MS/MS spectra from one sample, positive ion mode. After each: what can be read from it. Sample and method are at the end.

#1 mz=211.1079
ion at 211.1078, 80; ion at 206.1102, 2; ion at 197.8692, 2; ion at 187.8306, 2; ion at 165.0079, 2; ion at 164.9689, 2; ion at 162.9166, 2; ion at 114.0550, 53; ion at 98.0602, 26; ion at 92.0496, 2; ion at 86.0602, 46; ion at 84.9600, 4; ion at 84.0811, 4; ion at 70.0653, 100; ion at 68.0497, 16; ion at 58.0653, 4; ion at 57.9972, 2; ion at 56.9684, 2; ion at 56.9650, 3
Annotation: [M+H]+ of C10H14N2O3; a weak lead is Cyclic-Pro-hyp, O=C1C2CC(O)CN2C(=O)C2CCCN12 or something close to it. RT = 207 s Energy setting: 35.
Assigned peaks: 211.1078 precursor; 114.0550 C5H8NO2+; 98.0602 C5H8NO+; 86.0602 C4H8NO+; 70.0653 C4H8N+; 68.0497 C4H6N+; 58.0653 C3H8N+
Chance of each structure for C10H14N2O3 [M+H]+: Cyclic-Pro-hyp, O=C1C2CC(O)CN2C(=O)C2CCCN12 59%; not listed 41%

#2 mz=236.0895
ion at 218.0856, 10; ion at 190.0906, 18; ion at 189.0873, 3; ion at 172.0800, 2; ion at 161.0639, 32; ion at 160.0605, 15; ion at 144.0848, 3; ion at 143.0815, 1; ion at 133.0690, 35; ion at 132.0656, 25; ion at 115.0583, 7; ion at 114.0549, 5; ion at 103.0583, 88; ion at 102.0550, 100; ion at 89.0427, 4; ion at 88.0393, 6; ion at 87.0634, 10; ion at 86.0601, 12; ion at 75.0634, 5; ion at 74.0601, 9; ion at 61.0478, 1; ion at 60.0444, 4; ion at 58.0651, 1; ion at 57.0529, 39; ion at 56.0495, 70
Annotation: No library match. Formula: undetermined. Fragments with one fitting formula: 160.0605 C6H10NO4+, 132.0656 C5H10NO3+, 114.0549 C5H8NO2+, 102.0550 C4H8NO2+, 88.0393 C3H6NO2+, 86.0601 C4H8NO+, 74.0601 C3H8NO+, 56.0495 C3H6N+. The spectrum may be mixed. RT = 199 s Energy setting: 35.

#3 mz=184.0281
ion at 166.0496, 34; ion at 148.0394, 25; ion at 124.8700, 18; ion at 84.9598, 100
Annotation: Likely inorganic or metal-containing ion. This scan alone may not settle the call. RT = 214 s Energy setting: 35.

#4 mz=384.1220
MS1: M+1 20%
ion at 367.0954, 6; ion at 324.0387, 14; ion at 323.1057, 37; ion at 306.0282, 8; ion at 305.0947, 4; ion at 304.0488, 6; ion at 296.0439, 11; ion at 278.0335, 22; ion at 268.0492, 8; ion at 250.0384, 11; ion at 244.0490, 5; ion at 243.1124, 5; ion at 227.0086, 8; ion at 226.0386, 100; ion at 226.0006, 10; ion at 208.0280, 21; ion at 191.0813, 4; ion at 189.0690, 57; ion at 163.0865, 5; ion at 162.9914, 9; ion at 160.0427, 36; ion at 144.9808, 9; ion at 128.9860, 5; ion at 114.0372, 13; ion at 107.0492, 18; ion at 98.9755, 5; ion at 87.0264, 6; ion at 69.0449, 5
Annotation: Ion C16H22N3O6S+, likely [M+H]+ of C16H21N3O6S; structure open. This scan alone may not settle the call. RT = 196 s Energy setting: 35.
Assigned peaks: 367.0954 C16H19N2O6S+; 323.1057 C15H19N2O4S+; 305.0947 C15H17N2O3S+; 250.0384 C8H12NO6S+; 243.1124 C14H15N2O2+; 226.0386 C6H12NO6S+; 208.0280 C6H10NO5S+; 191.0813 C10H11N2O2+; 163.0865 C9H11N2O+; 160.0427 C6H10NO2S+; 144.9808 CH5O6S+; 128.9860 CH5O5S+; 114.0372 C5H8NS+; 107.0492 C7H7O+; 98.9755 H3O4S+; 87.0264 C4H7S+; 69.0449 C3H5N2+
Chance of each structure for C16H21N3O6S [M+H]+: amoxicilloic acid, CC1(C)SC(C(NC(=O)C(N)c2ccc(O)cc2)C(=O)O)NC1C(=O)O 36%; CC(C)(S)C(N=CC(NC(=O)C(N)c1ccc(O)cc1)C(=O)O)C(=O)O 3%; not listed 61%

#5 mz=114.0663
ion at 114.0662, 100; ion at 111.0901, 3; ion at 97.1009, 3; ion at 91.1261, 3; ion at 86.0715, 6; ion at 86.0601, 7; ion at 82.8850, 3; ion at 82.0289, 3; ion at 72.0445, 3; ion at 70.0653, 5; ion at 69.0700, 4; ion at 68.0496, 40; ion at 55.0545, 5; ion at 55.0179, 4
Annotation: Ion C4H8N3O+, likely [M+H]+ of C4H7N3O; structure open. RT = 215 s Energy setting: 35.

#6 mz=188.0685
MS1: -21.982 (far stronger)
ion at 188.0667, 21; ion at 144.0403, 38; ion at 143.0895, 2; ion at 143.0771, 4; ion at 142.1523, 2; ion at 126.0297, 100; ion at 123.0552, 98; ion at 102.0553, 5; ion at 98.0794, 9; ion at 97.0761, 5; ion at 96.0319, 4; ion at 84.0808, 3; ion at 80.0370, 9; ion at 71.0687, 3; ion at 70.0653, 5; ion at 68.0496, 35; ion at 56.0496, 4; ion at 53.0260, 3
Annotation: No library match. Formula: undetermined. Fragments with one fitting formula: 123.0552 C6H7N2O+, 70.0653 C4H8N+, 68.0496 C4H6N+. RT = 182 s Energy setting: 35.

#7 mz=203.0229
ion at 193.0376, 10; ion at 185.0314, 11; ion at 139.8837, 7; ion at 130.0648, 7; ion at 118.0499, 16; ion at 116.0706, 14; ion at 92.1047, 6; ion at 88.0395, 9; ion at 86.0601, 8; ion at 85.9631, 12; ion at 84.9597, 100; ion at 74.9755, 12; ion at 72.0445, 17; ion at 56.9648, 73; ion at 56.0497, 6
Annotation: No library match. Formula: undetermined. Mass differences fit C6H10O4 to 56.9648. Fragments with one fitting formula: 88.0395 C3H6NO2+, 86.0601 C4H8NO+, 72.0445 C3H6NO+, 56.0497 C3H6N+. RT = 209 s Energy setting: 35.

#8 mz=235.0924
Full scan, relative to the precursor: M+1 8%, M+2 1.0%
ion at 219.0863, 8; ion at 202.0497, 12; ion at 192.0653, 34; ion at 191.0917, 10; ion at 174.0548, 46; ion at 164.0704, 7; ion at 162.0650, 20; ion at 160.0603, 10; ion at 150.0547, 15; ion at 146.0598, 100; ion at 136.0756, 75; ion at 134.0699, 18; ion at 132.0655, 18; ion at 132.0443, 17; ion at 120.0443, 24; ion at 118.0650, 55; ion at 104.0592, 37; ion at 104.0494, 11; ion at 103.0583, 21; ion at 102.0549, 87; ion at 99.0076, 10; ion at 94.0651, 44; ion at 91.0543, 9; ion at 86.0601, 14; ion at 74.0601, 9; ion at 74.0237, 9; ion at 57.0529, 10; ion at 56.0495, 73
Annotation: Ion C8H15N2O6+, likely [M+H]+ of C8H14N2O6; structure open. RT = 200 s Energy setting: 35.

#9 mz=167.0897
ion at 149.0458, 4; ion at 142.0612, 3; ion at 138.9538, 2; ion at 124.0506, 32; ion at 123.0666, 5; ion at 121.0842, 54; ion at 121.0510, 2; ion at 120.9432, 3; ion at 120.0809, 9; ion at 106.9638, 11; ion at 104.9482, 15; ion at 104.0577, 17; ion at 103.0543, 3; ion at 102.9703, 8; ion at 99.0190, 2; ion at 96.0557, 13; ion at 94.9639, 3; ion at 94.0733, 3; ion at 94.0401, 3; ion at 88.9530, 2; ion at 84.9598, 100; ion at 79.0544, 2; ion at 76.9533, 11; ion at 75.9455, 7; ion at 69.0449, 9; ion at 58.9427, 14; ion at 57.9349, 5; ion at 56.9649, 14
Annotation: Ion formula C9H12NO2+; adduct and structure open. The selected precursor is its M+1 isotope peak. The spectrum may be mixed. RT = 208 s Energy setting: 35.

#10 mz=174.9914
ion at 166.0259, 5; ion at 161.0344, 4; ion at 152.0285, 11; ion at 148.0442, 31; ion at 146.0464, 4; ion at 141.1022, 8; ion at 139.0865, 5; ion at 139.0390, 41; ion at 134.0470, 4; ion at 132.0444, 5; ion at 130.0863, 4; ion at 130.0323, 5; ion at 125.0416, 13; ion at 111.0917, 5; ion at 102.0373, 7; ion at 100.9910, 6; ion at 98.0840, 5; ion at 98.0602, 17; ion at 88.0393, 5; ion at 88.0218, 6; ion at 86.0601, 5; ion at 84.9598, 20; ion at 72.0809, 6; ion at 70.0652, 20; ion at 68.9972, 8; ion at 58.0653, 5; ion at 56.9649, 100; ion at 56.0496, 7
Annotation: Reads as calcium adduct ion (CaC4H7O5+). The spectrum may be mixed. RT = 189 s Energy setting: 35.

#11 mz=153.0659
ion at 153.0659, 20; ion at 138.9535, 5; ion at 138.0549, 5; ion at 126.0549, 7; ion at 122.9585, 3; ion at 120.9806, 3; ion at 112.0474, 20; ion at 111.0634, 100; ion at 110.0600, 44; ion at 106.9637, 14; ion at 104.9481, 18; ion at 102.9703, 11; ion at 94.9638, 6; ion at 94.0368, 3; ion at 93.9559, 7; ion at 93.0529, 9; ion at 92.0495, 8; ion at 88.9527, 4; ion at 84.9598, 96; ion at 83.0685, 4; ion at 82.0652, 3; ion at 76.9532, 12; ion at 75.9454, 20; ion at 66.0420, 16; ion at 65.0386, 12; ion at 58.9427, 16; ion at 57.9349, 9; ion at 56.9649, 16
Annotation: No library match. Formula: undetermined. Mass differences fit HNCO to 110.0600. Fragments with one fitting formula: 126.0549 C6H8NO2+, 110.0600 C6H8NO+, 92.0495 C6H6N+, 65.0386 C5H5+. The spectrum may be mixed. RT = 193 s Energy setting: 35.

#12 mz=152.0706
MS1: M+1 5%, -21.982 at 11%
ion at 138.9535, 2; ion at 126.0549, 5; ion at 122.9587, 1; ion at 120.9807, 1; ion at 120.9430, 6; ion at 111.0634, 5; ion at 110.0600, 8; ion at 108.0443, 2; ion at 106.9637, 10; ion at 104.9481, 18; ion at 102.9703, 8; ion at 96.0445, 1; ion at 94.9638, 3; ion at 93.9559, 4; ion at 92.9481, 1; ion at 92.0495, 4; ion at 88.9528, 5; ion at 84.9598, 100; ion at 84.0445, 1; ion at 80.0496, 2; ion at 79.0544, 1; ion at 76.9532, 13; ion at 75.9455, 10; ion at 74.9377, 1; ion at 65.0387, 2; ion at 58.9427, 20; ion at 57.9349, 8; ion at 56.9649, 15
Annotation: Ion formula probably C8H10NO2+. Some main peaks are unassigned, so the spectrum may be mixed. RT = 190 s Energy setting: 35.

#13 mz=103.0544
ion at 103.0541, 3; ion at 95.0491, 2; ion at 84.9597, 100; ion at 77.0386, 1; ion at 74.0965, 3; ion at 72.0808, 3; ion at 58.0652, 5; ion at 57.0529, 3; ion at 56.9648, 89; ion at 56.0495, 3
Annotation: Ion formula probably C8H7+. Possibly formed in the source. Some main peaks are unassigned, so the spectrum may be mixed. The spectrum may be mixed. RT = 202 s Energy setting: 35.

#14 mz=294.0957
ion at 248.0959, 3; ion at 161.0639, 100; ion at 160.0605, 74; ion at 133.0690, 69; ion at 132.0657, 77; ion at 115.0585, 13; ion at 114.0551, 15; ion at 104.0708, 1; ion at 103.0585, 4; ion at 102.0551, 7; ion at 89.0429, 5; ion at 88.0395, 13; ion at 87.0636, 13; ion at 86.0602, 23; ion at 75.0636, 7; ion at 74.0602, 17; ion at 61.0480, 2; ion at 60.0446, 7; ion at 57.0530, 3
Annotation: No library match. Formula: undetermined. Fragments with one fitting formula: 160.0605 C6H10NO4+, 132.0657 C5H10NO3+, 114.0551 C5H8NO2+, 102.0551 C4H8NO2+, 88.0395 C3H6NO2+, 86.0602 C4H8NO+, 74.0602 C3H8NO+, 60.0446 C2H6NO+. The spectrum may be mixed. RT = 196 s Energy setting: 35.

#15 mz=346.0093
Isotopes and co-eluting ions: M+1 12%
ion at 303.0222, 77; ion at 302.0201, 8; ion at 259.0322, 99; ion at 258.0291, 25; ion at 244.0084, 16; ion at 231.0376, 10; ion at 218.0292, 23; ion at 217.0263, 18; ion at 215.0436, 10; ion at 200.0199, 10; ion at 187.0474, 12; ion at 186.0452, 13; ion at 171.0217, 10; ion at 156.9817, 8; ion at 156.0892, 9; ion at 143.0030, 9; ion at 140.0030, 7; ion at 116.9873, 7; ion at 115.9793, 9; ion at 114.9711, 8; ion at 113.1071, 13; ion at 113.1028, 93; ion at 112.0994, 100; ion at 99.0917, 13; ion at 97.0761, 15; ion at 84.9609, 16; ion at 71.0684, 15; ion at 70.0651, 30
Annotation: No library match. Formula: undetermined. Fragments with one fitting formula: 113.1071 C6H13N2+, 99.0917 C5H11N2+, 97.0761 C5H9N2+, 70.0651 C4H8N+. RT = 216 s Energy setting: 35.

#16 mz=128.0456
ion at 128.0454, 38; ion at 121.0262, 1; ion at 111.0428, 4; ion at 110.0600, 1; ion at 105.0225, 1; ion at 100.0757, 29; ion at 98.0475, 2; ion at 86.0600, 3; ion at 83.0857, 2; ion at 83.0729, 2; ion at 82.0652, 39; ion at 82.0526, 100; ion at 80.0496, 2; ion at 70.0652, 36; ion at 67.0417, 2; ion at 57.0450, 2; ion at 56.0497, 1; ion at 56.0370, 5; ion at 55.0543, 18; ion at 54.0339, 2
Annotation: Ion formula C4H6N3O2+; adduct and structure open. Possibly formed in the source. The spectrum may be mixed. RT = 216 s Energy setting: 35.

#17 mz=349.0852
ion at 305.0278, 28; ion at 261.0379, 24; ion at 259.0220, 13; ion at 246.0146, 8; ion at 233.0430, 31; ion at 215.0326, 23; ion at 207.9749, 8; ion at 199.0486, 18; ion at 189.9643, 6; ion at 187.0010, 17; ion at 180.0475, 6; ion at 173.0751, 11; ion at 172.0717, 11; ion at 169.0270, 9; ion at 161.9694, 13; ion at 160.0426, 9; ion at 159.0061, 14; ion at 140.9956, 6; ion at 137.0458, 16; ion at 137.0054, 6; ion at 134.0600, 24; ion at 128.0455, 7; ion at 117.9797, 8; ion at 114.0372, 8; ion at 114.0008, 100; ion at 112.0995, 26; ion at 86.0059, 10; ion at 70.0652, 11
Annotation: Ion formula probably C16H17N2O5S+. This spectrum alone may not be enough to confirm it. The spectrum may be mixed. RT = 211 s Energy setting: 35.
Assigned peaks: 199.0486 C8H9NO5+•; 180.0475 C9H10NOS+; 169.0270 C3H9N2O4S+; 160.0426 C6H10NO2S+; 137.0054 C7H5OS+; 134.0600 C8H8NO+; 114.0372 C5H8NS+; 114.0008 C4H4NOS+; 86.0059 C3H4NS+; 70.0652 C4H8N+

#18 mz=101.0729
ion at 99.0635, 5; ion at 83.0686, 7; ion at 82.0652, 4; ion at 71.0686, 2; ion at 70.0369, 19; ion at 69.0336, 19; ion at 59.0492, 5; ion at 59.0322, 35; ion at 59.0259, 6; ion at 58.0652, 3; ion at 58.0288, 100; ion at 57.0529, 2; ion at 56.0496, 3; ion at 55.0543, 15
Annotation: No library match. Formula: undetermined. Fragments with one fitting formula: 69.0336 C4H5O+, 58.0288 C2H4NO+, 55.0543 C4H7+. The spectrum may be mixed. RT = 213 s Energy setting: 35.

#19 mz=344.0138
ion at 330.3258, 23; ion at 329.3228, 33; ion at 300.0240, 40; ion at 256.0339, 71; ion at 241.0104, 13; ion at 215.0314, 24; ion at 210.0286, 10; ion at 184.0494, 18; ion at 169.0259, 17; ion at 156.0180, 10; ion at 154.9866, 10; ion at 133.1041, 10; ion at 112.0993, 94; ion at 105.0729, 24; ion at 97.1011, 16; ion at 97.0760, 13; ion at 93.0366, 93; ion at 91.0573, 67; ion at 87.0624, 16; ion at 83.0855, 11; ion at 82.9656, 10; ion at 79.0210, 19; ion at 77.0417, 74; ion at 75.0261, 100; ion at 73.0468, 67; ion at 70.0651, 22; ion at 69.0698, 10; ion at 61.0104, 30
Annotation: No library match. Formula: undetermined. Mass differences fit CO2 to 300.0240. Fragments with one fitting formula: 97.1011 C7H13+, 97.0760 C5H9N2+, 83.0855 C6H11+, 70.0651 C4H8N+, 69.0698 C5H9+. The spectrum may be mixed. RT = 203 s Energy setting: 35.

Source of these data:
Instrument: Thermo Orbitrap ID-X tribrid
Study design: Plasma metabolomics of adult COVID-19 patients to find metabolite changes linked to disease severity (non-severe outpatients versus severe hospitalized patients).
Run type: pooled QC
Sample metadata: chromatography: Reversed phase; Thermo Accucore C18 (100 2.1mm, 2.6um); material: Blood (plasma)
Data set: Metabolomics of COVID patients
Repository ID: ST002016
